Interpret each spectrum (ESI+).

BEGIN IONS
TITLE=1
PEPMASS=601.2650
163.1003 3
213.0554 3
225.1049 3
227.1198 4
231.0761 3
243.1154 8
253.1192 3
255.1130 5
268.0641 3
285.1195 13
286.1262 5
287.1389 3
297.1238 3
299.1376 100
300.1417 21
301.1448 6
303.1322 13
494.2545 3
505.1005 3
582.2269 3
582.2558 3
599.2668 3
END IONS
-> Ion C33H37N4O7+, likely [M+H]+ of C33H36N4O7; structure open. Class: Tetrapyrroles and derivatives. Retention time: 241 s.
Peak formulas, by exact mass: 303.1322 = C16H19N2O4+; 299.1376 = C17H19N2O3+; 285.1195 = C11H17N4O5+; 255.1130 = C15H15N2O2+; 243.1154 = C19H15+

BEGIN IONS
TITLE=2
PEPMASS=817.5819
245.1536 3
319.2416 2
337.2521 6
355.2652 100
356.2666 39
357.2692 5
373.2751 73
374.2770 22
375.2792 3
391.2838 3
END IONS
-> Ion formula C48H81O10+; adduct and structure open. A better scan would help confirm this. Retention time: 246 s.

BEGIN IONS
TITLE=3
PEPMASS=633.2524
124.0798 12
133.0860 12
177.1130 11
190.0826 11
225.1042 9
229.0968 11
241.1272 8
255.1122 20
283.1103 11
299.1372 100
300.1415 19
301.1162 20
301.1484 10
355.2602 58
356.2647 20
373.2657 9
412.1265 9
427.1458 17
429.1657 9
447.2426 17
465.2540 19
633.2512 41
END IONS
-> Ion formula probably C33H37N4O9+. This spectrum alone may not be enough to confirm it. Retention time: 255 s.
Peak formulas, by exact mass: 633.2512 = C33H37N4O9+ (precursor); 465.2540 = C31H33N2O2+; 447.2426 = C31H31N2O+; 429.1657 = C22H25N2O7+; 427.1458 = C17H23N4O9+; 412.1265 = C24H18N3O4+; 301.1484 = C11H25O9+; 301.1162 = C16H17N2O4+; 299.1372 = C17H19N2O3+; 283.1103 = C21H15O+; 255.1122 = C15H15N2O2+; 241.1272 = C9H21O7+; 229.0968 = C13H13N2O2+; 190.0826 = C6H12N3O4+

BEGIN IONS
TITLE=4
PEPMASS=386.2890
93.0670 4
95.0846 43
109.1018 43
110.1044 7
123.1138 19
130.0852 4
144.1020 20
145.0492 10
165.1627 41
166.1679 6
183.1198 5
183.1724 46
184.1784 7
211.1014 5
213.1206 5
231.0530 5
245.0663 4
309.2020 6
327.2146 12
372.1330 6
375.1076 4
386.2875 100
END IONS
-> Precursor loses C3H9N to 327.2146. By mass alone: 165.1627 C12H21+, 144.1020 C7H14NO2+, 95.0846 C7H11+. Retention time: 257 s.

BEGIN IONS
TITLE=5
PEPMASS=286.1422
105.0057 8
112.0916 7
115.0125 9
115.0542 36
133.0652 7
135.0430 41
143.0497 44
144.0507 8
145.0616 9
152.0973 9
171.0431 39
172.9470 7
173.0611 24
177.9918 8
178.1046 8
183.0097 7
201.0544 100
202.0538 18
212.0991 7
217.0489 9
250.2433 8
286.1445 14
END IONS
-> Ion formula C17H20NO3+; adduct and structure open. A better scan would help confirm this. Retention time: 280 s.
Peak formulas, by exact mass: 286.1445 = C17H20NO3+ (precursor); 201.0544 = C12H9O3+ (loss of C5H11N); 171.0431 = C11H7O2+; 143.0497 = C10H7O+; 135.0430 = C8H7O2+; 133.0652 = C9H9O+; 115.0542 = C9H7+

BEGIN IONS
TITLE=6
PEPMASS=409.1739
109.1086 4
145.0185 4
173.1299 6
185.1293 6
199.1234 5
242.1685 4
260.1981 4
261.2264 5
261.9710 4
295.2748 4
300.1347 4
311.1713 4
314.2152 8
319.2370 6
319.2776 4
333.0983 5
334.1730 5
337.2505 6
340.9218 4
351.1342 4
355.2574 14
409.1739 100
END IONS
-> Ion formula probably C21H26N2NaO5+. Another ion of the same compound would help confirm this. Retention time: 294 s.

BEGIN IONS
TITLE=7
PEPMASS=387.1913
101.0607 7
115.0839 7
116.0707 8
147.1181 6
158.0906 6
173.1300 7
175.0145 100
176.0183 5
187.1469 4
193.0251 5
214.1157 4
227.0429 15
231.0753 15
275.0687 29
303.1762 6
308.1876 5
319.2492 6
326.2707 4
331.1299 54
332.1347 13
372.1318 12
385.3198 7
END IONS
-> Ion formula probably C21H27N2O5+. A better scan would help confirm this. Retention time: 297 s.

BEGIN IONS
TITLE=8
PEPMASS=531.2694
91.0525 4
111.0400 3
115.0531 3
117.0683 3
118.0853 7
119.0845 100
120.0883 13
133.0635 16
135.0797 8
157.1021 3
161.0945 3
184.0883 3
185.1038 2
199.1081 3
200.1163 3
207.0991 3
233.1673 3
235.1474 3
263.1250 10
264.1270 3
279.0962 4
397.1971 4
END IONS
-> By mass alone: 119.0845 C9H11+, 118.0853 C5H12NO2+. Retention time: 306 s.

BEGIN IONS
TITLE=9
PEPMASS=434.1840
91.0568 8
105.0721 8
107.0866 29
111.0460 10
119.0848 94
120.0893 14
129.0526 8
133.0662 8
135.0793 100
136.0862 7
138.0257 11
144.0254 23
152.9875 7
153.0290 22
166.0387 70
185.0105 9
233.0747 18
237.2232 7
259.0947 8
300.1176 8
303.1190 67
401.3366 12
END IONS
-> By mass alone: 153.0290 C6H5N2O3+, 136.0862 C7H10N3+, 119.0848 C9H11+. Retention time: 326 s.

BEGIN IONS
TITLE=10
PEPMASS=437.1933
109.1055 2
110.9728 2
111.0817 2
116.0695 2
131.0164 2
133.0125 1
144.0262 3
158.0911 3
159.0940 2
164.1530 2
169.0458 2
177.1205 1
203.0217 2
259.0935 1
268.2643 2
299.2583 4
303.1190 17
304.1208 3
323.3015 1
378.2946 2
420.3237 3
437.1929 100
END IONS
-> Ion formula probably C24H30NaO6+. A better scan would help confirm this. Retention time: 335 s.

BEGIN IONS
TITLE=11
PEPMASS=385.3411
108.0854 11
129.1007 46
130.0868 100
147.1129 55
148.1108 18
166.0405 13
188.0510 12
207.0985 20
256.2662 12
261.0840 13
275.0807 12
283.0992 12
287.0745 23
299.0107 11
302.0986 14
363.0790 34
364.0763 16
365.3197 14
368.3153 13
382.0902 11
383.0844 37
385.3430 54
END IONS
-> Tentatively Lys-C16:0, CCCCCCCCCCCCCCCC(=O)NC(CCCCN)C(=O)O or a related isomer (C22H44N2O3, [M+H]+). Retention time: 343 s.

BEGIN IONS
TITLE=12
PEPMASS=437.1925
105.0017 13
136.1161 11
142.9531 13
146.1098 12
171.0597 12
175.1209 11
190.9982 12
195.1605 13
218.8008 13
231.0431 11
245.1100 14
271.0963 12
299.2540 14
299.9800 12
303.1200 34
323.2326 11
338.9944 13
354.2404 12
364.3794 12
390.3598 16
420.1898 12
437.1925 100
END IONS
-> Ion formula C24H30NaO6+; adduct and structure open. Another ion of the same compound would help confirm this. Retention time: 369 s.

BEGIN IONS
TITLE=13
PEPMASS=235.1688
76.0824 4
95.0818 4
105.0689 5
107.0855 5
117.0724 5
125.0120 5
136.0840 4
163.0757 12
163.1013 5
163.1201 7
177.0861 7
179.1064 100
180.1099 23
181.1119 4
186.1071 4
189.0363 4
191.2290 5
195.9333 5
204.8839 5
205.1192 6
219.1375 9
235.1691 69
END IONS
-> Ion C15H23O2+, likely [M+H]+ of C15H22O2; structure open. Retention time: 382 s.
Peak formulas, by exact mass: 235.1691 = C15H23O2+ (precursor); 219.1375 = C14H19O2+ (loss of CH4); 179.1064 = C11H15O2+ (loss of C4H8); 163.0757 = C10H11O2+ (loss of C5H12); 107.0855 = C8H11+; 105.0689 = C8H9+

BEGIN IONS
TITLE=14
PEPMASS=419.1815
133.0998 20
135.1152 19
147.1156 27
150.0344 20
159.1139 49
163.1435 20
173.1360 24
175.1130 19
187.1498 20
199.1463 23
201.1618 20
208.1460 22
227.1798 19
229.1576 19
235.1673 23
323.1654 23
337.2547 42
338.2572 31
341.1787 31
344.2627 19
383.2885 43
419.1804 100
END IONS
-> Ion formula probably C24H28NaO5+. Another ion of the same compound would help confirm this. Retention time: 422 s.

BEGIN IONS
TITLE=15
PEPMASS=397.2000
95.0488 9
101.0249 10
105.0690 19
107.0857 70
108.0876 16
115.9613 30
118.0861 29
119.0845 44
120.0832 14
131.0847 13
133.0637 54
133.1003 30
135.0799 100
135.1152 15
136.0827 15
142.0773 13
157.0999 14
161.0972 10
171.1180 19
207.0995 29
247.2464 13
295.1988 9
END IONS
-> Ion formula probably C24H29O5+. Retention time: 447 s.
Peak formulas, by exact mass: 157.0999 = C12H13+; 142.0773 = C11H10+•; 135.0799 = C9H11O+; 133.1003 = C10H13+; 133.0637 = C9H9O+; 131.0847 = C10H11+; 119.0845 = C9H11+; 107.0857 = C8H11+; 105.0690 = C8H9+; 95.0488 = C6H7O+

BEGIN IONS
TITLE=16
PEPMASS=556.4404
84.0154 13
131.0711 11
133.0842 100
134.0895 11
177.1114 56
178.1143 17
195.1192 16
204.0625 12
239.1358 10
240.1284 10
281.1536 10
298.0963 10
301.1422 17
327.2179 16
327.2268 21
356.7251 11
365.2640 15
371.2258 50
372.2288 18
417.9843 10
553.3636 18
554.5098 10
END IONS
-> Ion C28H62NO9+, likely [M+NH4]+ of C28H58O9; structure open. Some main peaks are unassigned, so the spectrum may be mixed. Retention time: 449 s.

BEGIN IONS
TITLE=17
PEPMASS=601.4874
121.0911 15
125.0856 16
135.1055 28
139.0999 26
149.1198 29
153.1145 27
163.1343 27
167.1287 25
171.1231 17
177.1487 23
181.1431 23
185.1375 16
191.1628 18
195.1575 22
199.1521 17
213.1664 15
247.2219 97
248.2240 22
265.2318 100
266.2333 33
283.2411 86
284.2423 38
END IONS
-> By mass alone: 171.1231 C7H15N4O+, 167.1287 C8H15N4+. Retention time: 461 s.

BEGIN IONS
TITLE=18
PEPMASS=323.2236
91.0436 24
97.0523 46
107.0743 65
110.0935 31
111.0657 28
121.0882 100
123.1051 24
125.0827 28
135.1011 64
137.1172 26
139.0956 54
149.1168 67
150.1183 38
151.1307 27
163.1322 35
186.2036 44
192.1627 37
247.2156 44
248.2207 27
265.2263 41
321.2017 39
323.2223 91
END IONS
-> By mass alone: 163.1322 C8H19O3+, 149.1168 C7H17O3+, 135.1011 C6H15O3+, 111.0657 C4H7N4+. Retention time: 474 s.

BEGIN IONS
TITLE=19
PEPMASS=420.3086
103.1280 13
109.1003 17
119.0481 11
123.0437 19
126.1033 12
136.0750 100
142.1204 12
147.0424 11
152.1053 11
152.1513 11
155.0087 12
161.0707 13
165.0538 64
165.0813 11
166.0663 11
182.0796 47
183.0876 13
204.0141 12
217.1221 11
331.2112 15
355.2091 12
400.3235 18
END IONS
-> Tentatively Tyr-C16:0, CCCCCCCCCCCCCCCC(=O)NC(Cc1ccc(O)cc1)C(=O)O or a related isomer (C25H41NO4, [M+H]+). Retention time: 513 s.

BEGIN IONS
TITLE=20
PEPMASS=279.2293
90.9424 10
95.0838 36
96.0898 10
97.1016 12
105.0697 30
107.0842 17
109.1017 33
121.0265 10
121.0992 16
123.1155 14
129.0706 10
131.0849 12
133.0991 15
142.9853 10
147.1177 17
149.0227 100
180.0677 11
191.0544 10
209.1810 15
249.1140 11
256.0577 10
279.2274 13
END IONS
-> By mass alone: 97.1016 C7H13+. Retention time: 522 s.

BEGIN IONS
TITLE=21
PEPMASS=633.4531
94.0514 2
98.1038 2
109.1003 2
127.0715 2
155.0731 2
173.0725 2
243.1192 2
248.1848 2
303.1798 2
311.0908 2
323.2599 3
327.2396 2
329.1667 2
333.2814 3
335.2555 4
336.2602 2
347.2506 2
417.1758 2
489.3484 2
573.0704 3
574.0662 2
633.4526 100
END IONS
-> Ion formula probably C32H66NaO10+. Another ion of the same compound would help confirm this. Retention time: 536 s.

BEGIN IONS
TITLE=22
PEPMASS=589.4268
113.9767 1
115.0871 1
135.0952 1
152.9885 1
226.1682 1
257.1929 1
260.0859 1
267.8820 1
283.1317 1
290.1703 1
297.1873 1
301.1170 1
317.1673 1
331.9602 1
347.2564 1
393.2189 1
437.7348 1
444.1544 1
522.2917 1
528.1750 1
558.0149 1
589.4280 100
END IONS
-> Ion formula probably C30H62NaO9+. Another ion of the same compound would help confirm this. Retention time: 539 s.

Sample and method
Sample origin: Homo sapiens
Mass spectrometer: maXis
Preparation in this study: C18 reversed-phase LC-MS/MS, positive polarity, maXis instrument.
Material: stool
Method: C18 LC-MS/MS, positive mode, maXis
Clinical group: inflammatory bowel disease
Title: IBD Biobank Stool Samples - C18-LC-MS/MS Positive Polarity
Repository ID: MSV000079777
